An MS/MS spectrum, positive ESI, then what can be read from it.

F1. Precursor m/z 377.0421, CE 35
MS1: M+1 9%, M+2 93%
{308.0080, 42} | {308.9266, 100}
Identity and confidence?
Reads as inorganic or metal-containing ion. This scan alone may not settle the call. Confidence 0.78. It comes off at 3212 s.

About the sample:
Listed for the study as a whole: Jatropha curcas, blank sample
MS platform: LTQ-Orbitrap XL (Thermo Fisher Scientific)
Run details: dev stage: stage 4; tissue: fruit; organism: Jatropha curcas
Title: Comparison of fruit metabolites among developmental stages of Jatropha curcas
